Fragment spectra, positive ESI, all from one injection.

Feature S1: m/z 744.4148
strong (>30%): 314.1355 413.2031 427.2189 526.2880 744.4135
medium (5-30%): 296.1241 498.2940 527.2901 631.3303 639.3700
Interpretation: No formula scored well. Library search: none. Retention 3.6 min.

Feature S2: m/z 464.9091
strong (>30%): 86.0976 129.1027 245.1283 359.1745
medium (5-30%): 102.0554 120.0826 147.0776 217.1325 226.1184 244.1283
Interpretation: Fragments with one fitting formula: 129.1027 C6H13N2O+, 102.0554 C4H8NO2+. No formula scored well. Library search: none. Retention 3.4 min.

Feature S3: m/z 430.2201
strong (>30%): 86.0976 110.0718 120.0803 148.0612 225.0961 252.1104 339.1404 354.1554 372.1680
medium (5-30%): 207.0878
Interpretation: Fragments with one fitting formula: 120.0803 C8H10N+. Often a marker: 120.0803 (phenylalanine immonium); isomers are possible. No formula scored well. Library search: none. Retention 3.5 min.

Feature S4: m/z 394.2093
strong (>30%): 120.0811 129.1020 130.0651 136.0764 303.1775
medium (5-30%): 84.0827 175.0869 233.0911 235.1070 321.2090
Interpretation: Fragments with one fitting formula: 136.0764 C8H10NO+, 130.0651 C9H8N+, 120.0811 C8H10N+. Often a marker: 136.0764 (tyrosine immonium), 130.0651 (indole methylene), 120.0811 (phenylalanine immonium); isomers are possible. No formula scored well. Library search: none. Retention 3.5 min.

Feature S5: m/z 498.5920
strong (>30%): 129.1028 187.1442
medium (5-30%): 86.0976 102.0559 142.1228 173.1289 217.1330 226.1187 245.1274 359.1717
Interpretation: Fragments with one fitting formula: 129.1028 C6H13N2O+, 102.0559 C4H8NO2+. No formula scored well. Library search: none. Retention 3.5 min.

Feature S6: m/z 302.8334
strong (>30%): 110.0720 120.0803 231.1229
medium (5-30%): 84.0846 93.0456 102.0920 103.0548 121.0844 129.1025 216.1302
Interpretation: Fragments with one fitting formula: 102.0920 C5H12NO+. No formula scored well. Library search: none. Retention 3.6 min.

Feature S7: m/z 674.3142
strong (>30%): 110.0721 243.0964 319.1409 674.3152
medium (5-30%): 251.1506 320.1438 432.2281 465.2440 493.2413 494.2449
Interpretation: No formula scored well. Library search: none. Retention 3.6 min.

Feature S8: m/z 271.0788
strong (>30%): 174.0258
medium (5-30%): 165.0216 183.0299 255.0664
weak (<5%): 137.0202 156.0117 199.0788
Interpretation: Tentative composition C10H16NaO7+. Another ion of the same compound would help confirm this. Some main peaks are unassigned, so the spectrum may be mixed. Retention 3.5 min.

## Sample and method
Source given for the study: food metagenome
Instrument: maXis
Beverage category: complex
Method: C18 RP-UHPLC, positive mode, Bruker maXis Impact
Material: strawberry protein shake
Extract: ethanol extraction
Dataset: GFOP beverage
